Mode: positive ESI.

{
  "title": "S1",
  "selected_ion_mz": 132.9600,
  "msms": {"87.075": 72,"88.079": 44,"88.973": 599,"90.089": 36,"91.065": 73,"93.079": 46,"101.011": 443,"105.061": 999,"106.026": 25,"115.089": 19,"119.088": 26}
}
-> Likely inorganic or metal-containing ion. This scan alone may not settle the call. tR 10.9 min.

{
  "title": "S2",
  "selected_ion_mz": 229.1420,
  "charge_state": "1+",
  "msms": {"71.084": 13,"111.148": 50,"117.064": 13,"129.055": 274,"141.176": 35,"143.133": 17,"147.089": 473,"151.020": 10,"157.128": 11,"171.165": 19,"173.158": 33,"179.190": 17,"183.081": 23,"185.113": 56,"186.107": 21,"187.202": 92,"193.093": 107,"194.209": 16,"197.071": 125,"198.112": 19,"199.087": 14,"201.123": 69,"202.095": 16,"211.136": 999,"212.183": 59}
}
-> The ion is C12H21O4+. This scan alone may not settle the call. Some main peaks are unassigned, so the spectrum may be mixed. tR 10.8 min.

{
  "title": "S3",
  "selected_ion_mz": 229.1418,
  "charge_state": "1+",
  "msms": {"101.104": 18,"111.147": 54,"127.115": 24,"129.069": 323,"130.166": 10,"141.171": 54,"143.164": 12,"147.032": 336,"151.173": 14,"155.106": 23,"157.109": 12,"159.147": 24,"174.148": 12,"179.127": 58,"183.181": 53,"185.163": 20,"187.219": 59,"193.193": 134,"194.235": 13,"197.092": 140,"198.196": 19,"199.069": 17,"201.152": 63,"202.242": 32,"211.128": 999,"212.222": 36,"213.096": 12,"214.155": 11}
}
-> Best ion formula, uncertain: C12H21O4+. This scan alone may not settle the call. tR 10.9 min.

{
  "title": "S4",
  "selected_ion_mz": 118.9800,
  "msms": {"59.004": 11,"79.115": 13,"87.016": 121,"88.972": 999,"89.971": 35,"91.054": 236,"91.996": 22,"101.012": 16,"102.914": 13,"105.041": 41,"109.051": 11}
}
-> Likely inorganic or metal-containing ion. This scan alone may not settle the call. tR 10.9 min.

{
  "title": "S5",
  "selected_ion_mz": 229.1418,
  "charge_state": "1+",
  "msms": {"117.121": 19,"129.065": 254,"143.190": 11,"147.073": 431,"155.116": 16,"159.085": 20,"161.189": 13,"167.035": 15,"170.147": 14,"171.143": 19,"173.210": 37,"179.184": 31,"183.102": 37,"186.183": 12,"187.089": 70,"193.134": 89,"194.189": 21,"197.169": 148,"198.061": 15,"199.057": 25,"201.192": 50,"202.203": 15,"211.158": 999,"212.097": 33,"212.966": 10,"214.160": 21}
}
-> Best ion formula, uncertain: C12H21O4+. This scan alone may not settle the call. Some main peaks are unassigned, so the spectrum may be mixed. tR 10.9 min.

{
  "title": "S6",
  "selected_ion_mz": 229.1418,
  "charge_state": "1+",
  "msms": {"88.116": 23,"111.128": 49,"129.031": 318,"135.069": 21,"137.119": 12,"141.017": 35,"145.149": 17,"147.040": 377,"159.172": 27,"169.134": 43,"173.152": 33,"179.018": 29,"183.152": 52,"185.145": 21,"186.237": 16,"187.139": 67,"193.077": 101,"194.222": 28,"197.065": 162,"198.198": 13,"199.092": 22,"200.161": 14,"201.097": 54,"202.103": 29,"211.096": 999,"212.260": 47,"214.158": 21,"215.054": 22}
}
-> Best ion formula, uncertain: C12H21O4+. This scan alone may not settle the call. Some main peaks are unassigned, so the spectrum may be mixed. tR 10.9 min.

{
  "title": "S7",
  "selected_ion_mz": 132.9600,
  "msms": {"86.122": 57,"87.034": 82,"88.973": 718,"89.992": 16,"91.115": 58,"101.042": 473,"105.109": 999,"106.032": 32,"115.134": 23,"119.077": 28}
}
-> Likely inorganic or metal-containing ion. This scan alone may not settle the call. tR 10.9 min.

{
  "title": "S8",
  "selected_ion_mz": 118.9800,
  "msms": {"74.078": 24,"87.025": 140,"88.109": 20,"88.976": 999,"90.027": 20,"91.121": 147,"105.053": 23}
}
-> Likely inorganic or metal-containing ion. This scan alone may not settle the call. tR 10.8 min.

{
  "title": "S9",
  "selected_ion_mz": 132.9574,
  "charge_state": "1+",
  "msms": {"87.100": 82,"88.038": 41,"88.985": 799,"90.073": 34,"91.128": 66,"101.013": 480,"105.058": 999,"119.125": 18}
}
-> Likely inorganic or metal-containing ion. This scan alone may not settle the call. tR 10.8 min.

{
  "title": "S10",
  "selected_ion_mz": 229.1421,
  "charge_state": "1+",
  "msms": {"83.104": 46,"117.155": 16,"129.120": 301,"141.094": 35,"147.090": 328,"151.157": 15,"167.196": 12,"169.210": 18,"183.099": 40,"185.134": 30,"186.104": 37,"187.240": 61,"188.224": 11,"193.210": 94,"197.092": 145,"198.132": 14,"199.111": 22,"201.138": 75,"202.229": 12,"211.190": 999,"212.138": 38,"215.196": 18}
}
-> Best ion formula, uncertain: C12H21O4+. This scan alone may not settle the call. Some main peaks are unassigned, so the spectrum may be mixed. tR 10.8 min.

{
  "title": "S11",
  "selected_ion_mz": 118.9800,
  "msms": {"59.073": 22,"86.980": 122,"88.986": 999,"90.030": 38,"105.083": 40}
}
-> Likely inorganic or metal-containing ion. tR 10.8 min.

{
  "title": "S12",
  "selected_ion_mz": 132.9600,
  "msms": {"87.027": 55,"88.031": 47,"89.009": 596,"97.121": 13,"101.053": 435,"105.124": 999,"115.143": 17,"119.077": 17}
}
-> Likely inorganic or metal-containing ion. This scan alone may not settle the call. tR 10.9 min.

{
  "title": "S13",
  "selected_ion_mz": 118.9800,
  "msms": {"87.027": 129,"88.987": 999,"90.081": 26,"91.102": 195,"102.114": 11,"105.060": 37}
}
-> Likely inorganic or metal-containing ion. This scan alone may not settle the call. tR 10.8 min.

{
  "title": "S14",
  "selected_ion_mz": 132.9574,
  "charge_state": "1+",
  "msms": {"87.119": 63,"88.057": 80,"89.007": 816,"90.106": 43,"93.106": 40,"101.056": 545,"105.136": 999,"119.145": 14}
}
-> Likely inorganic or metal-containing ion. This scan alone may not settle the call. tR 10.8 min.

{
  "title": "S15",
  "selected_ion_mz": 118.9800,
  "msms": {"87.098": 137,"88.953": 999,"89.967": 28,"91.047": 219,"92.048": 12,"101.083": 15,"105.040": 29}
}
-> Likely inorganic or metal-containing ion. This scan alone may not settle the call. tR 10.9 min.

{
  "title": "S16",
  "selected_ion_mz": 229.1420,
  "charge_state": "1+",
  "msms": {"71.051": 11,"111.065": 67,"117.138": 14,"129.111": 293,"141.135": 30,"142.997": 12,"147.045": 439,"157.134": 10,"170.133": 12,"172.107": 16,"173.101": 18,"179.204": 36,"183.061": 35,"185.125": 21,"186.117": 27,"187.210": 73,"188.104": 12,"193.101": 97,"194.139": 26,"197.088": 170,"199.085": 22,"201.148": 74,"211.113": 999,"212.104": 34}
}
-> Best ion formula, uncertain: C12H21O4+. This scan alone may not settle the call. Some main peaks are unassigned, so the spectrum may be mixed. tR 10.9 min.

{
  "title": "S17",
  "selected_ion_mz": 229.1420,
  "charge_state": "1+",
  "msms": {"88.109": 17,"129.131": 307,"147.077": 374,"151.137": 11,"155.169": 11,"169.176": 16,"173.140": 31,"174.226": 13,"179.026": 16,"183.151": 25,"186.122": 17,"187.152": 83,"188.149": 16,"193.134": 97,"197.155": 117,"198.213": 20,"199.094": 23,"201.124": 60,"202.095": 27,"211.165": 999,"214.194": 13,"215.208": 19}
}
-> Best ion formula, uncertain: C12H21O4+. This scan alone may not settle the call. Some main peaks are unassigned, so the spectrum may be mixed. tR 10.8 min.

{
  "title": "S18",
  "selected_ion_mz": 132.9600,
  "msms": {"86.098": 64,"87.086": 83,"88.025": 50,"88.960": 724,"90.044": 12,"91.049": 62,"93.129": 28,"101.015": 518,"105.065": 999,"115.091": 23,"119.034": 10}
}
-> Likely inorganic or metal-containing ion. This scan alone may not settle the call. tR 10.8 min.

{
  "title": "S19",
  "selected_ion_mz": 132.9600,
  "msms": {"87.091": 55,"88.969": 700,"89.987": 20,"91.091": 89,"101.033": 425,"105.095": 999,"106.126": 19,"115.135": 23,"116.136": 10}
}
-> Likely inorganic or metal-containing ion. This scan alone may not settle the call. tR 10.9 min.

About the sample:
Sample origin: Homo sapiens
Mass spectrometer: LTQ Orbitrap Velos (Thermo Scientific)
Study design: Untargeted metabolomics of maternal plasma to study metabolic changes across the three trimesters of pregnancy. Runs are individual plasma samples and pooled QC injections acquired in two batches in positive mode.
Material: maternal plasma
Study: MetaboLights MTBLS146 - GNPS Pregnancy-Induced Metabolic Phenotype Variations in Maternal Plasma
Tags: Homo sapiens
